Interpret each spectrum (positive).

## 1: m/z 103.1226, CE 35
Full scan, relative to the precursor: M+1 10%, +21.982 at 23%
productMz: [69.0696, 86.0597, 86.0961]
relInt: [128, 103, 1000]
ann: [null, null, "C5H12N+"]
Which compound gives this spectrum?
C5H15N2+; most likely C5H14N2 as [M+H]+. No structure assigned. RT 668 s.
Ranked candidates for C5H14N2 [M+H]+: Cadaverine, NCCCCCN 16%; Dimethylaminopropylamine, CN(C)CCCN 6%; N'-methyl-N'-propan-2-ylmethanediamine, CC(C)N(C)CN 5%; N-Isopropylethylenediamine, CC(C)NCCN 4%; 2-methylbutane-1,1-diamine, CCC(C)C(N)N 3%; none of these 66%

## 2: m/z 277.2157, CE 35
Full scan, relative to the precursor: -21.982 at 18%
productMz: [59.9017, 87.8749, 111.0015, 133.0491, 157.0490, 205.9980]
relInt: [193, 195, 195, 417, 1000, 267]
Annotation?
Ion formula probably C18H29O2+. This ion alone may not settle the call. Some main peaks are unassigned, so the spectrum may be mixed. RT 682 s.

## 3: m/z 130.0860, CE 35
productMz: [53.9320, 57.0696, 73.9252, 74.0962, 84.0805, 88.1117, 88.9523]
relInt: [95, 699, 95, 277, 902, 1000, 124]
ann: [null, "C4H9+", null, "C4H12N+", "C5H10N+", null, null]
Annotation?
C6H12NO2+; most likely C6H11NO2 as [M+H]+. No structure assigned. A better scan would help confirm this. The spectrum may be mixed. RT 721 s.
Ranked candidates for C6H11NO2 [M+H]+: Pipecolic acid, O=C(O)C1CCCCN1 18%; 2-iminohexanoic acid, CCCCC(=N)C(=O)O 4%; cycloleucine, NC1(C(=O)O)CCCC1 3%; 4-Methyl-2-pyroolidine carboxylic acid, CC1CNC(C(=O)O)C1 3%; none of these 72%

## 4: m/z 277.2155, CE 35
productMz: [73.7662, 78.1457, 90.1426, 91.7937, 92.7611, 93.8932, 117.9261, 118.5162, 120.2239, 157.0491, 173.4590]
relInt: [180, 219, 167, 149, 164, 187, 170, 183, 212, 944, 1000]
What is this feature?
Ion formula probably C18H29O2+. Some main peaks are unassigned, so the spectrum may be mixed. The spectrum may be mixed. RT 774 s.

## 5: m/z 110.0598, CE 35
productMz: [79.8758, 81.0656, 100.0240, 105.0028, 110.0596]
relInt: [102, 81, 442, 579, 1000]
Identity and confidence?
Ion formula probably C6H8NO+. Some main peaks are unassigned, so the spectrum may be mixed. The spectrum may be mixed. RT 790 s.

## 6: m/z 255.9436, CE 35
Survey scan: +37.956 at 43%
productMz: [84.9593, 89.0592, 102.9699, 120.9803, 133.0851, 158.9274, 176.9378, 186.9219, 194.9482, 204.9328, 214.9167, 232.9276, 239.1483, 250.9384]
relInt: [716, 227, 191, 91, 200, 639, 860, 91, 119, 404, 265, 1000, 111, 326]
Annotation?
Likely inorganic or metal-containing ion. RT 900 s.

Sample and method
Source: Homo sapiens
Acquired on: Obitrap ID-X Tribrid
Time: 872 days post-mortem
Clinical group: deceased body donor
Decomposition stage: Skeletonised
Method: HILIC, positive ESI, metabolomics
Material: tibial bone
Project: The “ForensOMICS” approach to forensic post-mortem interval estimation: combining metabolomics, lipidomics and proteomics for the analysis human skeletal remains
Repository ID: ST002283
